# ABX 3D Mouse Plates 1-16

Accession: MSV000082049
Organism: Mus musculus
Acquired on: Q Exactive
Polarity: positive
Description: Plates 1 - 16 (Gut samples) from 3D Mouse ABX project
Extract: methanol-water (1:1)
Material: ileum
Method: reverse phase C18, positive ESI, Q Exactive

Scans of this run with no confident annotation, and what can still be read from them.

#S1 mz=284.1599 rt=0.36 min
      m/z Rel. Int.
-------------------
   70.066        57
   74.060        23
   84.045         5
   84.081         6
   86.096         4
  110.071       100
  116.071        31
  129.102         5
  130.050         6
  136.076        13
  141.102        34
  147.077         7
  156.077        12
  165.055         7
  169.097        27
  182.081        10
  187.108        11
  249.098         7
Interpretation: Tentatively Pro-Ala-Pro, CC(NC(=O)C1CCCN1)C(=O)N1CCCC1C(=O)O or a related isomer (C13H21N3O4, [M+H]+). Likely class: Polypeptides. Confidence 0.65.
Fragment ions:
- 70.066 C4H8N+
- 74.060 C3H8NO+
- 84.045 C4H6NO+
- 84.081 C5H10N+
- 86.096 C5H12N+
- 110.071 C5H8N3+
- 116.071 C5H10NO2+
- 130.050 C5H8NO3+
- 136.076 C8H10NO+
- 141.102 C7H13N2O+
- 147.077 C5H11N2O3+
- 156.077 C6H10N3O2+
- 165.055 C9H9O3+
- 169.097 C8H13N2O2+
- 182.081 C9H12NO3+
- 187.108 C8H15N2O3+
Chance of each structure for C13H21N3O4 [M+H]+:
- Pro-Ala-Pro, CC(NC(=O)C1CCCN1)C(=O)N1CCCC1C(=O)O (0.65)
- something else (0.35)

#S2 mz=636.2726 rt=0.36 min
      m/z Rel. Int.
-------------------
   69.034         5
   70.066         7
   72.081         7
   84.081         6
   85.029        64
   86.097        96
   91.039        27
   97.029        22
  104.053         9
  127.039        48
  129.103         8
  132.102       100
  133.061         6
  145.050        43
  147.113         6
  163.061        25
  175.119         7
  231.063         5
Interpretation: Small ions: 147.113 C6H15N2O2+, 145.050 C6H9O4+, 132.102 C6H14NO2+, 127.039 C6H7O3+, 97.029 C5H5O2+, 91.039 C3H7O3+, 86.097 C5H12N+, 85.029 C4H5O2+, 84.081 C5H10N+, 72.081 C4H10N+, 70.066 C4H8N+, 69.034 C4H5O+. Often a marker: 86.097 (leucine or isoleucine immonium); isomers are possible. No confident formula. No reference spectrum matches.

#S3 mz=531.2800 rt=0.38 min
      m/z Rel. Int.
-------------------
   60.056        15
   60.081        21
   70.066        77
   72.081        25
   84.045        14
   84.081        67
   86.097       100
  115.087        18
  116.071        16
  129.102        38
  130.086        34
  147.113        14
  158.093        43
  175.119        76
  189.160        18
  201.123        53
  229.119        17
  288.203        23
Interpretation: Small ions: 158.093 C6H12N3O2+, 147.113 C6H15N2O2+, 130.086 C6H12NO2+, 116.071 C5H10NO2+, 115.087 C5H11N2O+, 86.097 C5H12N+, 84.081 C5H10N+, 84.045 C4H6NO+, 72.081 C4H10N+, 70.066 C4H8N+, 60.081 C3H10N+. Often a marker: 86.097 (leucine or isoleucine immonium), 84.081 (lysine or pipecolate immonium), 70.066 (proline immonium); isomers are possible. No confident formula. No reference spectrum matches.

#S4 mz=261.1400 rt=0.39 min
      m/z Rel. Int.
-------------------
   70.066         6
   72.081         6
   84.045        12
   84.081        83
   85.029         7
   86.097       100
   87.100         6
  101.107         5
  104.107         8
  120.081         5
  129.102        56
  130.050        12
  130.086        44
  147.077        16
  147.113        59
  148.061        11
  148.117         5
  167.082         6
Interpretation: Small ions: 147.113 C6H15N2O2+, 130.086 C6H12NO2+, 101.107 C5H13N2+, 86.097 C5H12N+, 84.081 C5H10N+, 84.045 C4H6NO+, 72.081 C4H10N+, 70.066 C4H8N+. Often a marker: 86.097 (leucine or isoleucine immonium), 84.081 (lysine or pipecolate immonium); isomers are possible. No confident formula. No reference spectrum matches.

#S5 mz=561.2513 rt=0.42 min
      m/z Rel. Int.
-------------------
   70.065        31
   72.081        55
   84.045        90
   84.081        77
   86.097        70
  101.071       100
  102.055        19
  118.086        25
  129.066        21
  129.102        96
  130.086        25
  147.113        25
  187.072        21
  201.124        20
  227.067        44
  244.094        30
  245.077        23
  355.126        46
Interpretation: Ion C22H37N6O11+, likely [M+H]+ of C22H36N6O11; structure open. Likely class: Carboxylic acids and derivatives. This scan alone may not settle the call. Confidence 0.91.
Fragment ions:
- 70.065 C4H8N+
- 72.081 C4H10N+
- 84.045 C4H6NO+
- 84.081 C5H10N+
- 86.097 C5H12N+
- 101.071 C4H9N2O+
- 102.055 C4H8NO2+
- 118.086 C5H12NO2+
- 129.066 C5H9N2O2+
- 130.086 C6H12NO2+
- 147.113 C6H15N2O2+
- 201.124 C9H17N2O3+
- 244.094 C9H14N3O5+
- 245.077 C9H13N2O6+
- 355.126 C14H19N4O7+
Chance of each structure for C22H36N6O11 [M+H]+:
- CC(NC(=O)C(CCC(N)=O)NC(=O)C(CC(=O)O)NC(=O)C(N)CCC(=O)O)C(=O)NC(C(=O)O)C(C)C (in silico) (0.17)
- something else (0.83)

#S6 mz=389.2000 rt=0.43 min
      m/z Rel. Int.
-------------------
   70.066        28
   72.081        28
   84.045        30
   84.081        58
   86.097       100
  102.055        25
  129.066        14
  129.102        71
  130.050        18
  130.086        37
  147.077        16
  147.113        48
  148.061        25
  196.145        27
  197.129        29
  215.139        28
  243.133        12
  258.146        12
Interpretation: Small ions: 148.061 C5H10NO4+, 147.113 C6H15N2O2+, 147.077 C5H11N2O3+, 130.086 C6H12NO2+, 130.050 C5H8NO3+, 129.066 C5H9N2O2+, 102.055 C4H8NO2+, 86.097 C5H12N+, 84.081 C5H10N+, 84.045 C4H6NO+, 72.081 C4H10N+, 70.066 C4H8N+. Often a marker: 86.097 (leucine or isoleucine immonium), 84.081 (lysine or pipecolate immonium), 84.045 (glutamate or glutamine fragment); isomers are possible. No confident formula. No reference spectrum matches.

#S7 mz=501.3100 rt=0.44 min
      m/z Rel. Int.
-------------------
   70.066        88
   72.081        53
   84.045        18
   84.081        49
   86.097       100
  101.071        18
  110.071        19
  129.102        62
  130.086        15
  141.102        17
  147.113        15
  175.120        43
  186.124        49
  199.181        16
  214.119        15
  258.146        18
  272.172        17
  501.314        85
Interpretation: Small ions: 147.113 C6H15N2O2+, 141.102 C7H13N2O+, 130.086 C6H12NO2+, 110.071 C5H8N3+, 101.071 C4H9N2O+, 86.097 C5H12N+, 84.081 C5H10N+, 84.045 C4H6NO+, 72.081 C4H10N+, 70.066 C4H8N+. Often a marker: 110.071 (histidine immonium), 86.097 (leucine or isoleucine immonium), 84.081 (lysine or pipecolate immonium); isomers are possible. No confident formula. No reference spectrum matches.

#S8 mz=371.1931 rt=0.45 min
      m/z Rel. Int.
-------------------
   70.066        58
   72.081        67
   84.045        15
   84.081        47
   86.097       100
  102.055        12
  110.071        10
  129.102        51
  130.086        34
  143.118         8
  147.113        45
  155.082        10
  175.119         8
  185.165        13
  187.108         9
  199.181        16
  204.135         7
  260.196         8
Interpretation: Best ion formula, uncertain: C16H27N4O6+. Another ion of the same compound would help confirm this. Confidence 0.90.
Fragment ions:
- 70.066 C4H8N+
- 72.081 C4H10N+
- 84.045 C4H6NO+
- 84.081 C5H10N+
- 86.097 C5H12N+
- 102.055 C4H8NO2+
- 110.071 C5H8N3+
- 130.086 C6H12NO2+
- 143.118 C7H15N2O+
- 147.113 C6H15N2O2+
- 155.082 C7H11N2O2+
- 175.119 C6H15N4O2+
- 185.165 C10H21N2O+
- 187.108 C8H15N2O3+
- 199.181 C11H23N2O+
- 204.135 C8H18N3O3+

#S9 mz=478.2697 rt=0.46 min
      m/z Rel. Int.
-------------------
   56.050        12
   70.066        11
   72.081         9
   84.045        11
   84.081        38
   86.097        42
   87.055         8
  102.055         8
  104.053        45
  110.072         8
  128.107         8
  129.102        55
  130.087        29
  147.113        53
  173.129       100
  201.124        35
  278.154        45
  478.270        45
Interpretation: Ion C20H40N5O6S+, likely [M+H]+ of C20H39N5O6S; structure open. Likely class: Polypeptides. Confidence 0.85.
Fragment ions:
- 56.050 C3H6N+
- 70.066 C4H8N+
- 72.081 C4H10N+
- 84.045 C4H6NO+
- 84.081 C5H10N+
- 86.097 C5H12N+
- 87.055 C3H7N2O+
- 102.055 C4H8NO2+
- 104.053 C4H10NS+
- 110.072 C5H8N3+
- 128.107 C7H14NO+
- 130.087 C6H12NO2+
- 147.113 C6H15N2O2+
- 173.129 C8H17N2O2+
- 201.124 C9H17N2O3+
- 278.154 C11H24N3O3S+
- 478.270 C20H40N5O6S+ (precursor)
Chance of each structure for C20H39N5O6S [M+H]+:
- CCC(C)C(NC(=O)C(N)CO)C(=O)NC(CCSC)C(=O)NC(CCCCN)C(=O)O (in silico) (0.06)
- CSCCC(NC(=O)C(CC(C)C)NC(=O)C(N)CO)C(=O)NC(CCCCN)C(=O)O (in silico) (0.04)
- something else (0.90)

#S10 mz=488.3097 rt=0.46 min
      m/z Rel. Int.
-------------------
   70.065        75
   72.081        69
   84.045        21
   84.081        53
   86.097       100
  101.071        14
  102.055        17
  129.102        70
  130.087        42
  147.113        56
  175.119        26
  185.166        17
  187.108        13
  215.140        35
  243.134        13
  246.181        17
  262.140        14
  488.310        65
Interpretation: Ion C22H42N5O7+, likely [M+H]+ of C22H41N5O7; structure open. Confidence 0.89.
Fragment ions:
- 70.065 C4H8N+
- 72.081 C4H10N+
- 84.045 C4H6NO+
- 84.081 C5H10N+
- 86.097 C5H12N+
- 101.071 C4H9N2O+
- 102.055 C4H8NO2+
- 130.087 C6H12NO2+
- 147.113 C6H15N2O2+
- 175.119 C6H15N4O2+
- 185.166 C10H21N2O+
- 187.108 C8H15N2O3+
- 215.140 C10H19N2O3+
- 243.134 C11H19N2O4+
- 246.181 C11H24N3O3+
- 262.140 C10H20N3O5+
- 488.310 C22H42N5O7+ (precursor)
Chance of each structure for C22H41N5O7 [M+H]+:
- CC(C)CC(NC(=O)C(N)CCC(=O)O)C(=O)NC(C(=O)NC(CCCCN)C(=O)O)C(C)C (in silico) (0.05)
- CCC(C)C(NC(=O)C(N)CCC(=O)O)C(=O)NC(C(=O)NC(CCCCN)C(=O)O)C(C)C (in silico) (0.03)
- CC(C)CC(N)C(=O)NC(CCC(=O)O)C(=O)NC(C(=O)NC(CCCCN)C(=O)O)C(C)C (in silico) (0.03)
- something else (0.89)

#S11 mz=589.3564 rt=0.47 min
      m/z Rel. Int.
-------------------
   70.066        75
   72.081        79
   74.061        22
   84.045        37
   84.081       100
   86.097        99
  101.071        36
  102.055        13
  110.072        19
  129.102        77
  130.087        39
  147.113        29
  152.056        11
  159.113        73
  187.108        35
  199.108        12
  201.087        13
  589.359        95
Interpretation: Best ion formula, uncertain: C26H49N6O9+. Another ion of the same compound would help confirm this. Confidence 0.64.
Fragment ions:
- 70.066 C4H8N+
- 72.081 C4H10N+
- 74.061 C3H8NO+
- 84.045 C4H6NO+
- 84.081 C5H10N+
- 86.097 C5H12N+
- 101.071 C4H9N2O+
- 102.055 C4H8NO2+
- 110.072 C5H8N3+
- 130.087 C6H12NO2+
- 147.113 C6H15N2O2+
- 159.113 C7H15N2O2+
- 187.108 C8H15N2O3+
- 199.108 C9H15N2O3+
- 201.087 C8H13N2O4+
- 589.359 C26H49N6O9+ (precursor)

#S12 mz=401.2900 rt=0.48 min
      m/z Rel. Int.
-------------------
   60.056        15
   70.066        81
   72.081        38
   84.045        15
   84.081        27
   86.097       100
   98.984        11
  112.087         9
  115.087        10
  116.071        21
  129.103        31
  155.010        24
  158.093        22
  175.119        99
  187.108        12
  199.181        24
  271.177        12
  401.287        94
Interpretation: Small ions: 158.093 C6H12N3O2+, 116.071 C5H10NO2+, 115.087 C5H11N2O+, 112.087 C5H10N3+, 86.097 C5H12N+, 84.081 C5H10N+, 84.045 C4H6NO+, 72.081 C4H10N+, 70.066 C4H8N+. Often a marker: 86.097 (leucine or isoleucine immonium), 84.081 (lysine or pipecolate immonium), 70.066 (proline immonium); isomers are possible. Tentative formulas, best first: C23H37N4O2+, score 0.40. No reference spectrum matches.

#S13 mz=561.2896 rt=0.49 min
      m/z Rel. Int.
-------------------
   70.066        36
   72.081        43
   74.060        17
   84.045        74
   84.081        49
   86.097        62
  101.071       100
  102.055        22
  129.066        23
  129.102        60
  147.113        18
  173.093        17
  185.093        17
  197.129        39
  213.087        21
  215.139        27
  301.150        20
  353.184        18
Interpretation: Ion C23H41N6O10+, likely [M+H]+ of C23H40N6O10; structure open. Confidence 0.88.
Fragment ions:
- 70.066 C4H8N+
- 72.081 C4H10N+
- 74.060 C3H8NO+
- 84.045 C4H6NO+
- 84.081 C5H10N+
- 86.097 C5H12N+
- 101.071 C4H9N2O+
- 102.055 C4H8NO2+
- 129.066 C5H9N2O2+
- 147.113 C6H15N2O2+
- 173.093 C7H13N2O3+
- 185.093 C8H13N2O3+
- 197.129 C10H17N2O2+
- 213.087 C9H13N2O4+
- 215.139 C10H19N2O3+

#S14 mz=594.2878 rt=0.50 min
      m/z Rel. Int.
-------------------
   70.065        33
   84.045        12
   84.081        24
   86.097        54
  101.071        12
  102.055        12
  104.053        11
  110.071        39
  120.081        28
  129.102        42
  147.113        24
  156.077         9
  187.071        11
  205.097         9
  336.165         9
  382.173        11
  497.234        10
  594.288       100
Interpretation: Best ion formula, uncertain: C24H41N7NaO9+. Another ion of the same compound would help confirm this. Confidence 0.55.
Fragment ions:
- 70.065 C4H8N+
- 84.045 C4H6NO+
- 84.081 C5H10N+
- 86.097 C5H12N+
- 101.071 C4H9N2O+
- 102.055 C4H8NO2+
- 110.071 C5H8N3+
- 120.081 C8H10N+
- 147.113 C6H15N2O2+
- 156.077 C6H10N3O2+
- 205.097 C11H13N2O2+
- 594.288 C24H41N7NaO9+ (precursor)

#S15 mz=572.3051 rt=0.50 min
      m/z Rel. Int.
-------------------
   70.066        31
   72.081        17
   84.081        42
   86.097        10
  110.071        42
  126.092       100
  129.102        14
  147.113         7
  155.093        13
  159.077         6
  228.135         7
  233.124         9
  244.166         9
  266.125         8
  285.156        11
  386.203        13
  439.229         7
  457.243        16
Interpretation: Ion C24H42N7O9+, likely [M+H]+ of C24H41N7O9; structure open. Likely class: Polypeptides. This scan alone may not settle the call. Confidence 0.84.
Fragment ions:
- 70.066 C4H8N+
- 72.081 C4H10N+
- 84.081 C5H10N+
- 86.097 C5H12N+
- 110.071 C5H8N3+
- 126.092 C7H12NO+
- 147.113 C6H15N2O2+
- 155.093 C6H11N4O+
- 159.077 C6H11N2O3+
- 228.135 C10H18N3O3+
- 233.124 C8H17N4O4+
- 244.166 C11H22N3O3+
- 266.125 C11H16N5O3+
- 285.156 C12H21N4O4+
- 386.203 C16H28N5O6+
- 439.229 C19H31N6O6+
Chance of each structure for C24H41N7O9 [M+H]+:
- CC(C)CC(N)C(=O)NC(CCC(N)=O)C(=O)NC(CCC(N)=O)C(=O)N1CCCC1C(=O)NC(CO)C(=O)O (in silico) (0.15)
- something else (0.85)

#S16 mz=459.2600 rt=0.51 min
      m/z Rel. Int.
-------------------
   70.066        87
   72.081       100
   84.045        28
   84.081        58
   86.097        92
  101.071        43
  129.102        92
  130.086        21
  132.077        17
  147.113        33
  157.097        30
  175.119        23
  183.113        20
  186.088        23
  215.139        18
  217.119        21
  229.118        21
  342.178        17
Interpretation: Best ion formula, uncertain: C24H35N4O5+. The call may need more than this one scan. Confidence 0.73.
Fragment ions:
- 70.066 C4H8N+
- 72.081 C4H10N+
- 84.045 C4H6NO+
- 84.081 C5H10N+
- 86.097 C5H12N+
- 101.071 C4H9N2O+
- 130.086 C6H12NO2+
- 132.077 C4H10N3O2+
- 147.113 C6H15N2O2+
- 157.097 C7H13N2O2+
- 175.119 C6H15N4O2+
- 183.113 C9H15N2O2+
- 186.088 C7H12N3O3+
- 215.139 C10H19N2O3+
- 217.119 C9H17N2O4+
- 229.118 C10H17N2O4+
Chance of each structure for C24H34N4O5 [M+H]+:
- CC(C)C(N)C(=O)N1CCCC1C(=O)N1CCCC1C(=O)NC(Cc1ccccc1)C(=O)O (in silico) (0.14)
- something else (0.86)

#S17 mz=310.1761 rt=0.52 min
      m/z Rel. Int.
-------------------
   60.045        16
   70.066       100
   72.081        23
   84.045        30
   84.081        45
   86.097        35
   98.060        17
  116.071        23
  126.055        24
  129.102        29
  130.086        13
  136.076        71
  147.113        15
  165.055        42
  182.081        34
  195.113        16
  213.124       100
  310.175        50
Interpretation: Likely Pro-Pro-Pro, O=C(O)C1CCCN1C(=O)C1CCCN1C(=O)C1CCCN1 or a close isomer (C15H23N3O4, [M+H]+). Likely class: Polypeptides. Confidence 0.70.
Fragment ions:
- 60.045 C2H6NO+
- 70.066 C4H8N+
- 72.081 C4H10N+
- 84.045 C4H6NO+
- 84.081 C5H10N+
- 86.097 C5H12N+
- 98.060 C5H8NO+
- 116.071 C5H10NO2+
- 126.055 C6H8NO2+
- 130.086 C6H12NO2+
- 136.076 C8H10NO+
- 147.113 C6H15N2O2+
- 165.055 C9H9O3+
- 182.081 C9H12NO3+
- 195.113 C10H15N2O2+
- 213.124 C10H17N2O3+
- 310.175 C15H24N3O4+ (precursor)
Chance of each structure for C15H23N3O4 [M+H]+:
- Pro-Pro-Pro, O=C(O)C1CCCN1C(=O)C1CCCN1C(=O)C1CCCN1 (0.70)
- something else (0.30)

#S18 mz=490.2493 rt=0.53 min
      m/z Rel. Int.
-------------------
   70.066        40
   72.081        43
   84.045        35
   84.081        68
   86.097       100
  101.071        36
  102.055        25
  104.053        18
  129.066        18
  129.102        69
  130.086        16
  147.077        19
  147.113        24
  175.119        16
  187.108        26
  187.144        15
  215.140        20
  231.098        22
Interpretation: Best ion formula, uncertain: C20H36N5O9+. This scan alone may not settle the call. Confidence 0.65.
Fragment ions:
- 70.066 C4H8N+
- 72.081 C4H10N+
- 84.045 C4H6NO+
- 84.081 C5H10N+
- 86.097 C5H12N+
- 101.071 C4H9N2O+
- 102.055 C4H8NO2+
- 129.066 C5H9N2O2+
- 130.086 C6H12NO2+
- 147.077 C5H11N2O3+
- 147.113 C6H15N2O2+
- 175.119 C6H15N4O2+
- 187.108 C8H15N2O3+
- 187.144 C9H19N2O2+
- 215.140 C10H19N2O3+
- 231.098 C9H15N2O5+

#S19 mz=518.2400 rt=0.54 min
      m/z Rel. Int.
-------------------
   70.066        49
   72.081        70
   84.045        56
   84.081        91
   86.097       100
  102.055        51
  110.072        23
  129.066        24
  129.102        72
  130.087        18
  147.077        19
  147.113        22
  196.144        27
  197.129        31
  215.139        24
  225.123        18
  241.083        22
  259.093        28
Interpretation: Small ions: 147.113 C6H15N2O2+, 147.077 C5H11N2O3+, 130.087 C6H12NO2+, 129.066 C5H9N2O2+, 110.072 C5H8N3+, 102.055 C4H8NO2+, 86.097 C5H12N+, 84.081 C5H10N+, 84.045 C4H6NO+, 72.081 C4H10N+, 70.066 C4H8N+. Often a marker: 110.072 (histidine immonium), 86.097 (leucine or isoleucine immonium), 84.081 (lysine or pipecolate immonium); isomers are possible. Tentative formulas, best first: C28H32N5O5+, score 0.10. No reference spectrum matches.

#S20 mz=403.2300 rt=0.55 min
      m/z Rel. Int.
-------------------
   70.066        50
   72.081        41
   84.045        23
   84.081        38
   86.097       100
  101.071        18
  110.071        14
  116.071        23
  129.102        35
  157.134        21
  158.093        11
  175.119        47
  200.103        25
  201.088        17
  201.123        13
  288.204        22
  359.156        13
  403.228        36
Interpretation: Ion C16H31N6O6+, likely [M+H]+ of C16H30N6O6; structure open. Likely class: Polypeptides. Confidence 0.97.
Fragment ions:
- 70.066 C4H8N+
- 72.081 C4H10N+
- 84.045 C4H6NO+
- 84.081 C5H10N+
- 86.097 C5H12N+
- 101.071 C4H9N2O+
- 110.071 C5H8N3+
- 116.071 C5H10NO2+
- 157.134 C8H17N2O+
- 158.093 C6H12N3O2+
- 175.119 C6H15N4O2+
- 200.103 C8H14N3O3+
- 201.123 C9H17N2O3+
- 288.204 C12H26N5O3+
- 403.228 C16H31N6O6+ (precursor)
Chance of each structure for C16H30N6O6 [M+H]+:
- Asp-Ile-Arg, CCC(C)C(NC(=O)C(N)CC(=O)O)C(=O)NC(CCCN=C(N)N)C(=O)O (0.09)
- aspartylleucylarginine, CC(C)CC(NC(=O)C(N)CC(=O)O)C(=O)NC(CCCN=C(N)N)C(=O)O (0.07)
- something else (0.84)

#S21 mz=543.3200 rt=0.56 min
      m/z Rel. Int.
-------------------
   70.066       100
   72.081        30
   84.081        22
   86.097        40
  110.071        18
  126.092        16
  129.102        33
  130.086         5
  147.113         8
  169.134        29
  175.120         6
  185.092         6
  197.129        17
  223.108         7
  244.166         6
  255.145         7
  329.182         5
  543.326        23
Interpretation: Small ions: 169.134 C9H17N2O+, 147.113 C6H15N2O2+, 130.086 C6H12NO2+, 126.092 C7H12NO+, 110.071 C5H8N3+, 86.097 C5H12N+, 84.081 C5H10N+, 72.081 C4H10N+, 70.066 C4H8N+. Often a marker: 110.071 (histidine immonium), 86.097 (leucine or isoleucine immonium), 84.081 (lysine or pipecolate immonium); isomers are possible. Tentative formulas, best first: C26H47N4O6S+, score 0.15. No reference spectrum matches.

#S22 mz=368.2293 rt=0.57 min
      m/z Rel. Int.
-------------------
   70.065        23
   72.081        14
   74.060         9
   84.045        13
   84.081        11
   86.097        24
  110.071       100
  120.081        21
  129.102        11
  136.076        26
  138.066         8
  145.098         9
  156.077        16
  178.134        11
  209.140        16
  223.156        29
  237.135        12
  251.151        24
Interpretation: Tentatively CC(C)CC(N)C(=O)NC(Cc1cnc[nH]1)C(=O)NC(C(=O)O)C(C)C or a related isomer (C17H29N5O4, [M+H]+). Confidence 0.51.
Fragment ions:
- 70.065 C4H8N+
- 72.081 C4H10N+
- 74.060 C3H8NO+
- 84.045 C4H6NO+
- 84.081 C5H10N+
- 86.097 C5H12N+
- 110.071 C5H8N3+
- 120.081 C8H10N+
- 136.076 C8H10NO+
- 138.066 C6H8N3O+
- 145.098 C6H13N2O2+
- 156.077 C6H10N3O2+
- 178.134 C10H16N3+
- 209.140 C10H17N4O+
- 223.156 C11H19N4O+
- 237.135 C11H17N4O2+
- 251.151 C12H19N4O2+

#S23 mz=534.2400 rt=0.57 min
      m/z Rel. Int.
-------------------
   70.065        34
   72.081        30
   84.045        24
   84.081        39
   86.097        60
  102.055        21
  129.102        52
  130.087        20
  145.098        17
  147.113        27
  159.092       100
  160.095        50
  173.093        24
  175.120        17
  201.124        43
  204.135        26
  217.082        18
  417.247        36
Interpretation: Ion C21H36N5O11+, likely [M+H]+ of C21H35N5O11; structure open. This scan alone may not settle the call. Confidence 0.90.
Fragment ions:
- 70.065 C4H8N+
- 72.081 C4H10N+
- 84.045 C4H6NO+
- 84.081 C5H10N+
- 86.097 C5H12N+
- 102.055 C4H8NO2+
- 130.087 C6H12NO2+
- 145.098 C6H13N2O2+
- 147.113 C6H15N2O2+
- 159.092 C10H11N2+
- 173.093 C7H13N2O3+
- 175.120 C6H15N4O2+
- 201.124 C9H17N2O3+
- 204.135 C8H18N3O3+
- 217.082 C8H13N2O5+
- 417.247 C19H35N3O7+•
Chance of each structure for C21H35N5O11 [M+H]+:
- CCC(C)C(NC(=O)C(N)CC(=O)O)C(=O)NC(C(=O)NC(C)C(=O)NC(CC(=O)O)C(=O)O)C(C)O (in silico) (0.14)
- CC(C)CC(NC(=O)C(N)CC(=O)O)C(=O)NC(C(=O)NC(C)C(=O)NC(CC(=O)O)C(=O)O)C(C)O (0.05)
- something else (0.81)

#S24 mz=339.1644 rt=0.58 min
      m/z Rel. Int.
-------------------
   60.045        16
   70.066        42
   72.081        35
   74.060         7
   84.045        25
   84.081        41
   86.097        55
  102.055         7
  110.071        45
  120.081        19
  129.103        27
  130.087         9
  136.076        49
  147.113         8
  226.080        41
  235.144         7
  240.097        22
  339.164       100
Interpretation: Best ion formula, uncertain: C13H24N4NaO5+. Confidence 0.53.
Fragment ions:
- 60.045 C2H6NO+
- 70.066 C4H8N+
- 72.081 C4H10N+
- 74.060 C3H8NO+
- 84.045 C4H6NO+
- 84.081 C5H10N+
- 86.097 C5H12N+
- 102.055 C4H8NO2+
- 110.071 C5H8N3+
- 120.081 C8H10N+
- 130.087 C6H12NO2+
- 136.076 C8H10NO+
- 147.113 C6H15N2O2+
- 226.080 C7H13N3NaO4+
- 240.097 C8H15N3NaO4+
- 339.164 C13H24N4NaO5+ (precursor)

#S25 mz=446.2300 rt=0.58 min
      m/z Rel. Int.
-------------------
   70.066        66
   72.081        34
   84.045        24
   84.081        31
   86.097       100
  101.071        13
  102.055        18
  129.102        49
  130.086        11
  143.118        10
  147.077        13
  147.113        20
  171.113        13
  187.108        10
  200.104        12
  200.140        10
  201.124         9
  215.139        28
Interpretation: Small ions: 171.113 C8H15N2O2+, 147.113 C6H15N2O2+, 147.077 C5H11N2O3+, 143.118 C7H15N2O+, 130.086 C6H12NO2+, 102.055 C4H8NO2+, 101.071 C4H9N2O+, 86.097 C5H12N+, 84.081 C5H10N+, 84.045 C4H6NO+, 72.081 C4H10N+, 70.066 C4H8N+. Often a marker: 86.097 (leucine or isoleucine immonium), 84.081 (lysine or pipecolate immonium), 84.045 (glutamate or glutamine fragment); isomers are possible. No confident formula. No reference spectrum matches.
